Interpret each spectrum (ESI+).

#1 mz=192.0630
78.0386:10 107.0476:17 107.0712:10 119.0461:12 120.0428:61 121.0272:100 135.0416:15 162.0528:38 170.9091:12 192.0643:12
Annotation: Best ion formula, uncertain: C10H10NO3+. Elutes at 17.1 min.
Assigned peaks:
192.0643 = precursor
162.0528 = C9H8NO2+ (CH2O lost)
121.0272 = C7H5O2+ (C3H5NO lost)
120.0428 = C7H6NO+ (C3H4O2 lost)
107.0476 = C7H7O+ (C3H3NO2 lost)

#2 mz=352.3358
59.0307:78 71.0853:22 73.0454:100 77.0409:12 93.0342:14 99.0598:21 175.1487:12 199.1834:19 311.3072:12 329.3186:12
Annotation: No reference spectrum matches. Formula: undetermined. Small ions: 71.0853 C5H11+. Elutes at 16.8 min.

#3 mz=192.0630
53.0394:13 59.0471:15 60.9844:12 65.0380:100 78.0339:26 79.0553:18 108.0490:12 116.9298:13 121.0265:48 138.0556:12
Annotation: Ion C10H10NO3+, likely [M+H]+ of C10H9NO3; structure open. A better scan would help confirm this. Elutes at 17.3 min.
Assigned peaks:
121.0265 = C7H5O2+ (C3H5NO lost)
78.0339 = C5H4N+
65.0380 = C5H5+

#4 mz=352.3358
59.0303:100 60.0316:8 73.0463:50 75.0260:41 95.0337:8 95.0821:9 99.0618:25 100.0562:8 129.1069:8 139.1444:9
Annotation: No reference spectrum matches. Formula: undetermined. Small ions: 95.0337 C3H3N4+. Elutes at 17.2 min.

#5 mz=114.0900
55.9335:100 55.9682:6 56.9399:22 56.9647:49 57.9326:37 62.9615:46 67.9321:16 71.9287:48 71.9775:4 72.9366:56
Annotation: Reads as inorganic or metal-containing ion. Elutes at 17.2 min.

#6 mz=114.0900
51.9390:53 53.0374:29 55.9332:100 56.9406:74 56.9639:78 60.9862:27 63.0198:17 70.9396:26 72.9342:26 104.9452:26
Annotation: Reads as inorganic or metal-containing ion. Elutes at 17.0 min.

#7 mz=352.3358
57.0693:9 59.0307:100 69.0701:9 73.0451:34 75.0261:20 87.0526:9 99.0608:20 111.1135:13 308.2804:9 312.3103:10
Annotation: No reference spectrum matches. Formula: undetermined. Small ions: 69.0701 C5H9+, 57.0693 C4H9+. Elutes at 17.1 min.

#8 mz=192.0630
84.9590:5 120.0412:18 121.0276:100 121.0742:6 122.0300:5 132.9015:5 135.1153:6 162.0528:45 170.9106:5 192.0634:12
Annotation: Best ion formula, uncertain: C10H10NO3+. Elutes at 17.3 min.
Assigned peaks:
192.0634 = precursor
162.0528 = C9H8NO2+ (CH2O lost)
121.0276 = C7H5O2+ (C3H5NO lost)

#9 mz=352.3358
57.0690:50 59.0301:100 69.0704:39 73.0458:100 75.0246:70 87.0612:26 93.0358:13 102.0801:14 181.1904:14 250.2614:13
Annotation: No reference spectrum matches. Formula: undetermined. Small ions: 57.0690 C4H9+. Elutes at 17.3 min.

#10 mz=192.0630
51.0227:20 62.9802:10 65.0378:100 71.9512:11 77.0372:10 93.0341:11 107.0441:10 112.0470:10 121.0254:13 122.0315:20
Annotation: Best ion formula, uncertain: C10H10NO3+. A better scan would help confirm this. Elutes at 16.8 min.
Assigned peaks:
77.0372 = C6H5+
65.0378 = C5H5+
51.0227 = C4H3+

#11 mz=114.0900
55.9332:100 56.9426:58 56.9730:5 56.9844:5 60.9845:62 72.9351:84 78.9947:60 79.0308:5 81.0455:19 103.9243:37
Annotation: Reads as inorganic or metal-containing ion. Elutes at 16.9 min.

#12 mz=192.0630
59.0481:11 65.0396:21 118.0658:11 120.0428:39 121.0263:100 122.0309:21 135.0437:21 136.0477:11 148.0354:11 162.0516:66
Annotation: Best ion formula, uncertain: C10H10NO3+. A better scan would help confirm this. Some main peaks are unassigned, so the spectrum may be mixed. Elutes at 16.8 min.

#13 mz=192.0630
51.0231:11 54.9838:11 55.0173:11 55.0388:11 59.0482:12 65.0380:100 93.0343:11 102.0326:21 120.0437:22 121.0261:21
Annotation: Ion C10H10NO3+, likely [M+H]+ of C10H9NO3; structure open. A better scan would help confirm this. Elutes at 17.0 min.
Assigned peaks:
120.0437 = C7H6NO+ (C3H4O2 lost)
102.0326 = C7H4N+ (C3H6O3 lost)
65.0380 = C5H5+
55.0173 = C3H3O+
51.0231 = C4H3+

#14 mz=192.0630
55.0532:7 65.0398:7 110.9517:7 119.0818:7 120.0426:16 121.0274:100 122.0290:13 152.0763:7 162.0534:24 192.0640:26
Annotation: Best ion formula, uncertain: C10H10NO3+. Elutes at 17.3 min.
Assigned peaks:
192.0640 = precursor
162.0534 = C9H8NO2+ (CH2O lost)
121.0274 = C7H5O2+ (C3H5NO lost)
120.0426 = C7H6NO+ (C3H4O2 lost)
55.0532 = C4H7+

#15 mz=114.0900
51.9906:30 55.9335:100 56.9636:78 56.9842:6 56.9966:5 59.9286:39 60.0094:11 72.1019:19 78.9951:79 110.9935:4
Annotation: Best ion formula, uncertain: C6H12NO+. A better scan would help confirm this. Some main peaks are unassigned, so the spectrum may be mixed. Elutes at 17.2 min.

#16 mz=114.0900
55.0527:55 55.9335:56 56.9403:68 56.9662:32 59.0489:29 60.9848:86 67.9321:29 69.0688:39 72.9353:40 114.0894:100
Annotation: The ion is C6H12NO+. A better scan would help confirm this. Some main peaks are unassigned, so the spectrum may be mixed. Elutes at 16.8 min.

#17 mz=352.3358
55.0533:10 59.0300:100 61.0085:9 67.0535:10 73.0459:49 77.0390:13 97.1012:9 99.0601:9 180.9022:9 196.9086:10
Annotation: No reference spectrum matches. Formula: undetermined. Small ions: 97.1012 C7H13+, 77.0390 C6H5+, 67.0535 C5H7+, 55.0533 C4H7+. Elutes at 16.8 min.

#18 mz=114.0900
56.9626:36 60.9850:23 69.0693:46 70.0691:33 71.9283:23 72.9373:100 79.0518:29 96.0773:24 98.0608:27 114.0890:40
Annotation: Ion C6H12NO+, likely [M+H]+ of C6H11NO; structure open. Some main peaks are unassigned, so the spectrum may be mixed. Elutes at 17.1 min.

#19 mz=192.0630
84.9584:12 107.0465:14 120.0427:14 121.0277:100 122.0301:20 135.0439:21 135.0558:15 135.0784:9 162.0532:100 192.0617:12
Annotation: Ion C10H10NO3+, likely [M+H]+ of C10H9NO3; structure open. A better scan would help confirm this. Elutes at 16.9 min.
Assigned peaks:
192.0617 = precursor
162.0532 = C9H8NO2+ (CH2O lost)
135.0439 = C8H7O2+ (C2H3NO lost)
121.0277 = C7H5O2+ (C3H5NO lost)
120.0427 = C7H6NO+ (C3H4O2 lost)

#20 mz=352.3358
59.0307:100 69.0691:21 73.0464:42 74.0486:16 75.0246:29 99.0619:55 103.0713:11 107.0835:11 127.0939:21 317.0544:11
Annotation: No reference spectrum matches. Formula: undetermined. Small ions: 69.0691 C5H9+. Elutes at 17.0 min.

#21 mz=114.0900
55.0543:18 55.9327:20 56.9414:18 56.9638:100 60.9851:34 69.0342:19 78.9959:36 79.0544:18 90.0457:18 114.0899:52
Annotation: The ion is C6H12NO+. A better scan would help confirm this. Some main peaks are unassigned, so the spectrum may be mixed. Elutes at 17.2 min.

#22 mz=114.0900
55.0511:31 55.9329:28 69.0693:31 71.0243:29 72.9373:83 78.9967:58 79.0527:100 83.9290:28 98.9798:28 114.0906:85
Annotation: Best ion formula, uncertain: C6H12NO+. Some main peaks are unassigned, so the spectrum may be mixed. Elutes at 17.2 min.

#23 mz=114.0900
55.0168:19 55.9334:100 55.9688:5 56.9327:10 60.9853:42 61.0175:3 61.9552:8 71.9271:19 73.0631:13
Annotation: The ion is C6H12NO+. A better scan would help confirm this. Some main peaks are unassigned, so the spectrum may be mixed. Elutes at 16.8 min.

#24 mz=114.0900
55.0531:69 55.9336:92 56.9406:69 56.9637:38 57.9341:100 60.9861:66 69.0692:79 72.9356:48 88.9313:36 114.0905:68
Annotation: The ion is C6H12NO+. A better scan would help confirm this. Some main peaks are unassigned, so the spectrum may be mixed. Elutes at 17.0 min.

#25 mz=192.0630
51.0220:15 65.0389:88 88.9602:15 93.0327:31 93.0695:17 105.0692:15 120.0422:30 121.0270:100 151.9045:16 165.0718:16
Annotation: Best ion formula, uncertain: C10H10NO3+. A better scan would help confirm this. Elutes at 16.9 min.
Assigned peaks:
121.0270 = C7H5O2+ (C3H5NO lost)
105.0692 = C8H9+ (C2HNO3 lost)
93.0695 = C7H9+ (C3HNO3 lost)
93.0327 = C6H5O+ (C4H5NO2 lost)
65.0389 = C5H5+
51.0220 = C4H3+

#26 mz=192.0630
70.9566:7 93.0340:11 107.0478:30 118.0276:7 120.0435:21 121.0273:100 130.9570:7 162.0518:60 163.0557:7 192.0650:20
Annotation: Best ion formula, uncertain: C10H10NO3+. Elutes at 17.1 min.
Assigned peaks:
192.0650 = precursor
121.0273 = C7H5O2+ (C3H5NO lost)
120.0435 = C7H6NO+ (C3H4O2 lost)
118.0276 = C7H4NO+ (C3H6O2 lost)
107.0478 = C7H7O+ (C3H3NO2 lost)

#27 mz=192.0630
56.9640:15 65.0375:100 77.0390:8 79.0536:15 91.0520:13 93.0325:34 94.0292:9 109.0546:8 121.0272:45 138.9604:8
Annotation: Best ion formula, uncertain: C10H10NO3+. A better scan would help confirm this. Elutes at 17.2 min.
Assigned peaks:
121.0272 = C7H5O2+ (C3H5NO lost)
93.0325 = C6H5O+ (C4H5NO2 lost)
79.0536 = C6H7+
77.0390 = C6H5+
65.0375 = C5H5+

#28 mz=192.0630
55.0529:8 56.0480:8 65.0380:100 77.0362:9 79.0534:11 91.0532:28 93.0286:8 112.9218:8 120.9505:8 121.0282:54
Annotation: Best ion formula, uncertain: C10H10NO3+. Elutes at 17.1 min.
Assigned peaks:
121.0282 = C7H5O2+ (C3H5NO lost)
91.0532 = C7H7+
79.0534 = C6H7+
65.0380 = C5H5+
56.0480 = C3H6N+
55.0529 = C4H7+

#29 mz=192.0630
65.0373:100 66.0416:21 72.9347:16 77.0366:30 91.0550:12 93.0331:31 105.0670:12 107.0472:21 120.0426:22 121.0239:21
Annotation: Ion C10H10NO3+, likely [M+H]+ of C10H9NO3; structure open. A better scan would help confirm this. Elutes at 17.3 min.
Assigned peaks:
120.0426 = C7H6NO+ (C3H4O2 lost)
107.0472 = C7H7O+ (C3H3NO2 lost)
93.0331 = C6H5O+ (C4H5NO2 lost)
65.0373 = C5H5+

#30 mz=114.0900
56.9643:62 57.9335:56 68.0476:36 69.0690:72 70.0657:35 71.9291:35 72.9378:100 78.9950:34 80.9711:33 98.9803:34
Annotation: Ion C6H12NO+, likely [M+H]+ of C6H11NO; structure open. Some main peaks are unassigned, so the spectrum may be mixed. Elutes at 16.9 min.

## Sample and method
Instrument: 6520 Quadrupole Time-of-Flight LC/MS
Run type: blank
Data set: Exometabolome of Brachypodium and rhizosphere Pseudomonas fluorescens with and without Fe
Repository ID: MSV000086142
